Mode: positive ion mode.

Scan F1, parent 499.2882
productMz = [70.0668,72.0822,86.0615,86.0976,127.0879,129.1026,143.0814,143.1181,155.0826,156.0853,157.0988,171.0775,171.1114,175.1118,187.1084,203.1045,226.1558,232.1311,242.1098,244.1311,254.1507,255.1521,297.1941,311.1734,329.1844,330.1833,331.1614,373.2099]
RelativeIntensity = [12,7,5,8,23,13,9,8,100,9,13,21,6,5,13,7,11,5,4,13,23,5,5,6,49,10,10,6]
label = ["","C4H10N+","C4H8NO+","C5H12N+","C6H11N2O+","","C6H11N2O2+","C7H15N2O+","C7H11N2O2+","","C7H13N2O2+","C7H11N2O3+","","C12H15O+","C8H15N2O3+","","C11H20N3O2+","","C5H16N5O6+","","C12H20N3O3+","","C14H25N4O3+","C14H23N4O4+","","","C13H23N4O6+","C16H29N4O6+"]
Tentative composition C22H39N6O7+. RT = 1.5 min

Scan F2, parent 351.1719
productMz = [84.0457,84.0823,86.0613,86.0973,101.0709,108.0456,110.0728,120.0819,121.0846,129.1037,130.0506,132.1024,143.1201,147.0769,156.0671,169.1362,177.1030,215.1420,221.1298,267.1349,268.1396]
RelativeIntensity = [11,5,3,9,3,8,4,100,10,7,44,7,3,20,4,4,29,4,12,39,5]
Low-mass fragments fit 130.0506 C5H8NO3+, 120.0819 C8H10N+, 108.0456 C6H6NO+, 86.0973 C5H12N+, 84.0457 C4H6NO+. Commonly read as 120.0819 (phenylalanine immonium), though other structures fit. RT = 0.7 min

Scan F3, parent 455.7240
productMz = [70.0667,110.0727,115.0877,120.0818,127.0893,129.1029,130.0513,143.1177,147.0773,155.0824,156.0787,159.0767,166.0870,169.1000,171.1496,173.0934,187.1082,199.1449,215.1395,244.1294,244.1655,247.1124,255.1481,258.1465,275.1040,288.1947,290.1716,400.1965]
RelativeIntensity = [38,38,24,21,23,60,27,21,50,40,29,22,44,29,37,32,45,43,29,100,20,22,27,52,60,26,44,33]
Low-mass fragments fit 120.0818 C8H10N+, 115.0877 C5H11N2O+. Commonly read as 120.0818 (phenylalanine immonium), though other structures fit. RT = 0.5 min

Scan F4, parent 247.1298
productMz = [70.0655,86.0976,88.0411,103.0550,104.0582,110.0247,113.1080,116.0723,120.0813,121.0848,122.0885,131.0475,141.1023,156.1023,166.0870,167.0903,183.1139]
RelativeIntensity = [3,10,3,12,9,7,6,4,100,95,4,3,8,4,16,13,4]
label = ["","C5H12N+","","C8H7+","","C5H4NO2+","C6H13N2+","","C8H10N+","","","","C7H13N2O+","C8H14NO2+ loss of C2H5NO3","C9H12NO2+ loss of CH7NO3","",""]
[M+H]+ of C10H18N2O5; a weak lead is aspartylleucine, CC(C)CC(NC(=O)C(N)CC(=O)O)C(=O)O or something close to it. Likely class: Carboxylic acids and derivatives. RT = 0.6 min.
Structure candidates for C10H18N2O5 [M+H]+, most likely first: aspartylleucine, CC(C)CC(NC(=O)C(N)CC(=O)O)C(=O)O, p=0.24; none of these, p=0.76

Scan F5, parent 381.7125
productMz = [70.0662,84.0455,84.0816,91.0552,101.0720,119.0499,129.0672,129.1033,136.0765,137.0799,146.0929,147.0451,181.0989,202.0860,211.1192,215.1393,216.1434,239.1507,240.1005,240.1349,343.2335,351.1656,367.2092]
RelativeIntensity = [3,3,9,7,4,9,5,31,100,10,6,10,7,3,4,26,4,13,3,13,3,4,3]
Low-mass fragments fit 91.0552 C7H7+, 84.0816 C5H10N+. RT = 0.8 min

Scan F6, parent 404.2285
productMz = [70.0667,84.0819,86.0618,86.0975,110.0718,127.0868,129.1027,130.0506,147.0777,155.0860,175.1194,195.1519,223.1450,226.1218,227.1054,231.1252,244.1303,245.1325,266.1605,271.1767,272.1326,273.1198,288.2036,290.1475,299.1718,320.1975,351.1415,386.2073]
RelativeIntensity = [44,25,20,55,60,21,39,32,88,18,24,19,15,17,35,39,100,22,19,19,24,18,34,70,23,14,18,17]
Low-mass fragments fit 155.0860 C12H11+, 130.0506 C5H8NO3+, 86.0975 C5H12N+, 84.0819 C5H10N+. Commonly read as 86.0975 (leucine or isoleucine immonium), 84.0819 (lysine or pipecolate immonium), though other structures fit. RT = 0.6 min

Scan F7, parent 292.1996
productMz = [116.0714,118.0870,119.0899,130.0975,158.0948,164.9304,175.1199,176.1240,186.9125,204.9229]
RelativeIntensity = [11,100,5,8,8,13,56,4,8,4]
Low-mass fragments fit 118.0870 C5H12NO2+, 116.0714 C5H10NO2+. RT = 0.2 min

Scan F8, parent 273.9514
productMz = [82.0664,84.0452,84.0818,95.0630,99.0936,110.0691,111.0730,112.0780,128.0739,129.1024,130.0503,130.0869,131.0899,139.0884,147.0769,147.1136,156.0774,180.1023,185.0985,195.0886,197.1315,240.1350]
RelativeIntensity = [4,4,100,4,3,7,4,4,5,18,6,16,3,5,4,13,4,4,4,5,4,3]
No confident match or formula. RT = 0.2 min

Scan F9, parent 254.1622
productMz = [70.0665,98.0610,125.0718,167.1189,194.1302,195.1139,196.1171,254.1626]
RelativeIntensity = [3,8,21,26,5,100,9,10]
label = ["","C5H8NO+","C6H9N2O+","C9H15N2O+ loss of C2H5N3O","C10H16N3O+ loss of CH4N2O","C10H15N2O2+ loss of CH5N3","","C11H20N5O2+ precursor"]
[M+H]+ of C11H19N5O2; a weak lead is Verpacamide A, NC(N)=NCCCC1NC(=O)C2CCCN2C1=O or something close to it. Likely class: Carboxylic acids and derivatives. RT = 0.4 min.
Structure candidates for C11H19N5O2 [M+H]+, most likely first: Verpacamide A, NC(N)=NCCCC1NC(=O)C2CCCN2C1=O, p=0.68; none of these, p=0.32

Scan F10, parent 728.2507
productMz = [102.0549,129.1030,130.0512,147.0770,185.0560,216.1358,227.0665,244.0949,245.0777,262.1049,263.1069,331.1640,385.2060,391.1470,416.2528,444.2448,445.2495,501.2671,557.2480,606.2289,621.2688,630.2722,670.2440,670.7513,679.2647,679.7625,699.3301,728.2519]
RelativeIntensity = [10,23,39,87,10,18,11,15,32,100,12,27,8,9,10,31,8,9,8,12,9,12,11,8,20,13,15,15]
Losses from the precursor: H3PO4 to 630.2722. Low-mass fragments fit 102.0549 C4H8NO2+. RT = 0.8 min

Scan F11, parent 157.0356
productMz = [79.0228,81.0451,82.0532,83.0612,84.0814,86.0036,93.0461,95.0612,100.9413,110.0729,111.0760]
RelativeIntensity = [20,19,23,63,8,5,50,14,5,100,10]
The ion is C4H13O2S2+. This scan alone may not settle the call. Much of the strong signal is not assigned to this ion. RT = 0.2 min

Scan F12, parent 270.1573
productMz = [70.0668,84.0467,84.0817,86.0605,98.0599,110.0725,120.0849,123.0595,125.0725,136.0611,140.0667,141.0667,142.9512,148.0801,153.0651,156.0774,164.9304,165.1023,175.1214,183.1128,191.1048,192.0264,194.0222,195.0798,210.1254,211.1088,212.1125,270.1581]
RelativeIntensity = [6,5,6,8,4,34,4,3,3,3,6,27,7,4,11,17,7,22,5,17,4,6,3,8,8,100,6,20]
label = ["","","C5H10N+","C4H8NO+","","C5H8N3+","","","","","","C6H9N2O2+","","","","C6H10N3O2+","","C9H13N2O+","","C9H15N2O2+ loss of C2H5N3O","","","","","C10H16N3O2+ loss of CH4N2O","C10H15N2O3+ loss of CH5N3","","C11H20N5O3+ precursor"]
Likely formula C11H19N5O3 ([M+H]+, ion C11H20N5O3+). Likely class: Carboxylic acids and derivatives. This scan alone may not settle the call. RT = 0.3 min.
Structure candidates for C11H19N5O3 [M+H]+, most likely first: N=C(N)NCCCC1NC(=O)C2CC(O)CN2C1=O (in silico), p=0.16; none of these, p=0.84

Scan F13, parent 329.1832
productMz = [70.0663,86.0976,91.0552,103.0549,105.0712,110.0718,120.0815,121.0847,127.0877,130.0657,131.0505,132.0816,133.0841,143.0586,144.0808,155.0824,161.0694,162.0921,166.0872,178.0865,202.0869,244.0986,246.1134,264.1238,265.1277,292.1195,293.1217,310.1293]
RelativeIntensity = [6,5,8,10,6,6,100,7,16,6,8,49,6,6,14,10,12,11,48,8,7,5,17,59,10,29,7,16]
label = ["C4H8N+","C5H12N+","C7H7+","C8H7+","C8H9+","C5H8N3+","C8H10N+","","C6H11N2O+","C9H8N+","C9H7O+","C9H10N+","","","C10H10N+","C7H11N2O2+","","C10H12NO+","C9H12NO2+","C10H12NO2+","C12H12NO2+","","","","","","",""]
Likely formula C14H24N4O5 ([M+H]+, ion C14H25N4O5+). This scan alone may not settle the call. RT = 0.5 min.
Structure candidates for C14H24N4O5 [M+H]+, most likely first: Asn-Val-Pro, CC(C)C(NC(=O)C(N)CC(N)=O)C(=O)N1CCCC1C(=O)O, p=0.30; none of these, p=0.70

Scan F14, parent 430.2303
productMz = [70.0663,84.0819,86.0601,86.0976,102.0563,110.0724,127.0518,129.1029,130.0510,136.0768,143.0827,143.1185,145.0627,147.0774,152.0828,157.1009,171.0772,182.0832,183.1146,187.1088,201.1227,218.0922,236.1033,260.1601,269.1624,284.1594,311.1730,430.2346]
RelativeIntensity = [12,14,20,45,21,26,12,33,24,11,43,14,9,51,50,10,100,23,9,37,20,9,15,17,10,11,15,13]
label = ["C4H8N+","C5H10N+","C4H8NO+","C5H12N+","C4H8NO2+","C5H8N3+","C5H7N2O2+","","C5H8NO3+","C8H10NO+","C6H11N2O2+","C7H15N2O+","","C5H11N2O3+","C7H10N3O+","C12H13+","C7H11N2O3+","C12H10N2+•","C9H15N2O2+","C8H15N2O3+","","C11H12N3O2+","C11H14N3O3+","C11H22N3O4+","","","C14H23N4O4+","C18H32N5O7+ precursor"]
Likely formula C18H31N5O7 ([M+H]+, ion C18H32N5O7+). This scan alone may not settle the call. RT = 0.6 min

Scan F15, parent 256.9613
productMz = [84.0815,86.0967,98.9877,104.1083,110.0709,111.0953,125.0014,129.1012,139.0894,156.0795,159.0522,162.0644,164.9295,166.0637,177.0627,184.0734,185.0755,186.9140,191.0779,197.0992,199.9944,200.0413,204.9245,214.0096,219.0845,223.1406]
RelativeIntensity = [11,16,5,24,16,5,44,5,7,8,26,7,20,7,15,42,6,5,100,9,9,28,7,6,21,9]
No annotation. RT = 0.2 min

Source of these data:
Species: Akkermansia muciniphila
MS platform: impact HD
Study design: Four human gut bacteria were grown anaerobically for 48 h in diluted BHI medium, some with a mix of reference chemical compounds added. Extracts were analysed by LC-MS/MS to find microbial biotransformation of the compounds. Uninoculated medium controls are included.
Setting: anaerobic
Material: bacterial culture
Treatment: no compound mix (control)
Medium: diluted BHI
Time: 48 h
Strain: ATCC BAA-835
Extract: methanol-water (4:1)
Project: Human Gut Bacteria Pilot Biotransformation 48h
